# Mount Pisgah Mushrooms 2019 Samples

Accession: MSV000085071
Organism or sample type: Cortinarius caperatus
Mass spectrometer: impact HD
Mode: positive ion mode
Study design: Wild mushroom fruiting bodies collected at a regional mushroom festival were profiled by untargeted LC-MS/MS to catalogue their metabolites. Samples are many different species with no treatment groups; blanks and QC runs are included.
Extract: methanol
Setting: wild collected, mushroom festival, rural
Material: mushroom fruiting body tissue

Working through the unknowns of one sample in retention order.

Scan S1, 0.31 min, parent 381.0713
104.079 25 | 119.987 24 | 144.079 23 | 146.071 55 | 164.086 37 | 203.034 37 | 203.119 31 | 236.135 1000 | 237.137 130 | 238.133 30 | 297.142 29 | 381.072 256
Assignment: Reads as inorganic or metal-containing ion. A better scan would help confirm this. Confidence 0.62.

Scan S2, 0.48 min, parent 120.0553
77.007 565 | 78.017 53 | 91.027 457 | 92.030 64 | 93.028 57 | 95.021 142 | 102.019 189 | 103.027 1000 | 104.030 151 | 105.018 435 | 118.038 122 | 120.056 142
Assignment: Unknown.

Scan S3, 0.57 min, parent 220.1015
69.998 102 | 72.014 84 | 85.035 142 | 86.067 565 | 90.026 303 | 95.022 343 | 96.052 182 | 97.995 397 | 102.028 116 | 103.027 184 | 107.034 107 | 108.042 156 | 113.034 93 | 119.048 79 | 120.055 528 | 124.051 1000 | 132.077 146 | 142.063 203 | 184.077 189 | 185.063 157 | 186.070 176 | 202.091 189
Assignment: Precursor loses H2O to 202.091, H2O + NH3 to 185.063. Fragments with one fitting formula: 113.034 C4H5N2O2+.

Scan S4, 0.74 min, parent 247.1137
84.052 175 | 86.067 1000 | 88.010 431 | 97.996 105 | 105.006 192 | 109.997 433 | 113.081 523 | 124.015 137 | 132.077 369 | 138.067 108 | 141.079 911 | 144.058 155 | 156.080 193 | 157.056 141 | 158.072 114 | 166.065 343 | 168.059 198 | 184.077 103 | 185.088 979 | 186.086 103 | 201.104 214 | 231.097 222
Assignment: Fragments with one fitting formula: 113.081 C4H9N4+.

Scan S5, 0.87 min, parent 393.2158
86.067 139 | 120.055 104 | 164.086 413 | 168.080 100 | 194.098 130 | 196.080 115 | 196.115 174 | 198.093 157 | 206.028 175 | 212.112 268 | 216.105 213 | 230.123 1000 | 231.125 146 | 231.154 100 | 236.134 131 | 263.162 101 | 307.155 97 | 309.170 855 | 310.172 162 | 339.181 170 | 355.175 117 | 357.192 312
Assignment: Precursor loses 2 H2O to 357.192. Fragments with one fitting formula: 120.055 C6H6N3+.

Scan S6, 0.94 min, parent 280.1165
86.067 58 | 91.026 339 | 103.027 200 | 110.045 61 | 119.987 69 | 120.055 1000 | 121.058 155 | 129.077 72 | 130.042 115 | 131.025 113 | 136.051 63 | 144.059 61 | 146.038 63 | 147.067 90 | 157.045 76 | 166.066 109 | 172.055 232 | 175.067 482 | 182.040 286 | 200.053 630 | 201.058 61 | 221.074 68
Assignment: Fragments with one fitting formula: 166.066 C12H8N+, 120.055 C6H6N3+.

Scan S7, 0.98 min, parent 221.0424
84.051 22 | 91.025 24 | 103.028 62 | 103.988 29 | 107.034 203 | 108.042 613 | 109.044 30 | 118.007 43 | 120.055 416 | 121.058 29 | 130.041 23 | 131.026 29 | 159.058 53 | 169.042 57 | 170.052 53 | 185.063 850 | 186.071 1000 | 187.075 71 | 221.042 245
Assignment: Fragments with one fitting formula: 107.034 C3H7O4+.

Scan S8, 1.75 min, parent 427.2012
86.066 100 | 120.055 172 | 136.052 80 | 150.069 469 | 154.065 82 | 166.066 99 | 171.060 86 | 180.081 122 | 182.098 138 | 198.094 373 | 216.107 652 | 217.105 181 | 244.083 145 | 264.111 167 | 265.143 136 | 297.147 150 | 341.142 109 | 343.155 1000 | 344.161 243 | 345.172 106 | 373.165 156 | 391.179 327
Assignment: Precursor loses 2 H2O to 391.179. Fragments with one fitting formula: 166.066 C12H8N+, 120.055 C6H6N3+.

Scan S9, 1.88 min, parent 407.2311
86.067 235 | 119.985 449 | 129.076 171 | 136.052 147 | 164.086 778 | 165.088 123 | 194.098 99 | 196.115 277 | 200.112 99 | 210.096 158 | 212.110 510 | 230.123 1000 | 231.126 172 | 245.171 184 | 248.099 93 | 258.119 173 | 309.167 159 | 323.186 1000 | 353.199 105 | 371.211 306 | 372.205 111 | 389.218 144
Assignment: Precursor loses 3 H2O to 353.199.

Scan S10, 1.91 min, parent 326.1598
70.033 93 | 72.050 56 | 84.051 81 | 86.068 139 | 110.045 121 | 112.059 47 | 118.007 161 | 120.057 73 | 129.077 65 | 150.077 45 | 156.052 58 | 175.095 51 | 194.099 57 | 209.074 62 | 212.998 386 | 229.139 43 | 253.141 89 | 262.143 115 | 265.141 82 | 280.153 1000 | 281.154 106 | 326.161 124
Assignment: Precursor loses CH2O2 to 280.153, CH2O2 + H2O to 262.143.

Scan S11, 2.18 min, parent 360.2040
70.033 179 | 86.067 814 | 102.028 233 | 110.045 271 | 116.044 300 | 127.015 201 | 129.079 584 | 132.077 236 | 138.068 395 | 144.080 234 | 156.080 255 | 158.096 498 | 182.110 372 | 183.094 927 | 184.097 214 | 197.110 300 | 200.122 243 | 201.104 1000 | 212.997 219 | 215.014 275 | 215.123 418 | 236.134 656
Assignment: Fragments with one fitting formula: 158.096 C11H12N+, 156.080 C11H10N+.

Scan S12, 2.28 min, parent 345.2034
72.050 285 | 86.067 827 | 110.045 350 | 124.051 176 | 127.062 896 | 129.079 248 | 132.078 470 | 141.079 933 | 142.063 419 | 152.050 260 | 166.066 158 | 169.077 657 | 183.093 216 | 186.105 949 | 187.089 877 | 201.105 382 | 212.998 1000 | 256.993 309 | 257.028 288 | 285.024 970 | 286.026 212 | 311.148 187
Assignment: Not annotated.

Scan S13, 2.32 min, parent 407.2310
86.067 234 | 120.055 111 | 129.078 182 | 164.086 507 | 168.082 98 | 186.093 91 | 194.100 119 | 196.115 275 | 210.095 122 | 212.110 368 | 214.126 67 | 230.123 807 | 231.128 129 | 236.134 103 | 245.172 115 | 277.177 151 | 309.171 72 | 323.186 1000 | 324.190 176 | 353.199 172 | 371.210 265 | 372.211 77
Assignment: Precursor loses 2 H2O to 371.210, 3 H2O to 353.199. Fragments with one fitting formula: 120.055 C6H6N3+.

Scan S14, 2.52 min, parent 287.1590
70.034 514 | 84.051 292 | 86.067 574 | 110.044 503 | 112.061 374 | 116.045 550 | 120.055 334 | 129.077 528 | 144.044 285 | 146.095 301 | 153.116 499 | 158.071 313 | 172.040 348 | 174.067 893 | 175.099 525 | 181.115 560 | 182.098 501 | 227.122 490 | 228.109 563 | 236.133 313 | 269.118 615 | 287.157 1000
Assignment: Fragments with one fitting formula: 158.071 C9H8N3+, 120.055 C6H6N3+.

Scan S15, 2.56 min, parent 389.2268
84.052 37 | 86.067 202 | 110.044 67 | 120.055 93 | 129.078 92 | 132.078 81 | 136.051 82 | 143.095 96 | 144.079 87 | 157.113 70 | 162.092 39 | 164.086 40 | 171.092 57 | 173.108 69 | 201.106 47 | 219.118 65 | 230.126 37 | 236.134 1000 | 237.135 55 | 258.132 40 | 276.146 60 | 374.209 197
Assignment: Fragments with one fitting formula: 173.108 C11H13N2+, 120.055 C6H6N3+.

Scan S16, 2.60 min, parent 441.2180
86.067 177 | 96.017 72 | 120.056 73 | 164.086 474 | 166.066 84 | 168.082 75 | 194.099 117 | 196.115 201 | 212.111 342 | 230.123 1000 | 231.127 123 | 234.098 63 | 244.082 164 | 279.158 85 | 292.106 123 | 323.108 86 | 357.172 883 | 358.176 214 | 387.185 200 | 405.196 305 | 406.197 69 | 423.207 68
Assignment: Precursor loses 2 H2O to 405.196, 3 H2O to 387.185. Fragments with one fitting formula: 168.082 C12H10N+.

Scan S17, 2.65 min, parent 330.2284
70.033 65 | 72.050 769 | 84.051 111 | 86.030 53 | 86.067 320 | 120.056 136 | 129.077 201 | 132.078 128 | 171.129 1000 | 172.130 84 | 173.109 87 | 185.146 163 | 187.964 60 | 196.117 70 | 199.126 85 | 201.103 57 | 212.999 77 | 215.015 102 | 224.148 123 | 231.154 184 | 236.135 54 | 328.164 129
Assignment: Tentative composition C17H32NO5+. A better scan would help confirm this. Much of the strong signal is not assigned to this ion.

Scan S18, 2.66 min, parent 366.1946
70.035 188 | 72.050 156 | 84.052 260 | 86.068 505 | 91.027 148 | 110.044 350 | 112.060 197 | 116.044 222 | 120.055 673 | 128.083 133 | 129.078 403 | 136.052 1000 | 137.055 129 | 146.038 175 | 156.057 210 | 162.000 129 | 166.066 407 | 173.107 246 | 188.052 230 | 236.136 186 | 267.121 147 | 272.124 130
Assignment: Fragments with one fitting formula: 173.107 C11H13N2+, 120.055 C6H6N3+.

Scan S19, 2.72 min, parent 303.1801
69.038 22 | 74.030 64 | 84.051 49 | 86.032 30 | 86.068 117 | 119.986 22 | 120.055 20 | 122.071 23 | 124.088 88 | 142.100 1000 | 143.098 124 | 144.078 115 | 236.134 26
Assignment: Candidate ion formulas, none certain: C15H27O6+, score 0.19.

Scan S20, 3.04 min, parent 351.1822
70.033 37 | 86.067 78 | 87.994 56 | 98.069 176 | 102.027 50 | 103.989 54 | 105.044 42 = C6H5N2+ | 110.045 105 | 119.987 45 | 120.056 131 = C6H6N3+ | 129.078 41 | 130.042 37 | 132.058 128 | 144.057 44 | 153.020 44 | 156.056 44 = C9H6N3+ (loss of C11H17NO2) | 156.118 40 | 158.096 1000 = C11H12N+ (loss of C9H11N3O2) | 159.069 71 | 159.099 97 | 184.055 57 | 236.134 198
Assignment: Tentative composition C20H23N4O2+. Confidence 0.58.

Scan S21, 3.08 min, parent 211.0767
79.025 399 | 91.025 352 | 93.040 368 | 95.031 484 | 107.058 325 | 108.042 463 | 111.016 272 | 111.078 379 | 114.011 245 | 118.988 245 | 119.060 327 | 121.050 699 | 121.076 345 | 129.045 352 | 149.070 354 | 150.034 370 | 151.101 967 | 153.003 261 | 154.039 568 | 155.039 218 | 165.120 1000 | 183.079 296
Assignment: Unassigned.

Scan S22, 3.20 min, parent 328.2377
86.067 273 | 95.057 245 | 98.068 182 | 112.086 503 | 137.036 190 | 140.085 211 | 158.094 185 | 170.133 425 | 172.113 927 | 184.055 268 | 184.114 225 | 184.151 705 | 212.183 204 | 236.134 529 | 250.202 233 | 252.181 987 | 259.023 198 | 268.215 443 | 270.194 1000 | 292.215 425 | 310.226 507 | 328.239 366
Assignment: Precursor loses H2O to 310.226, 2 H2O to 292.215, C2H4O2 to 268.215. Fragments with one fitting formula: 172.113 C12H14N+, 112.086 C5H10N3+.
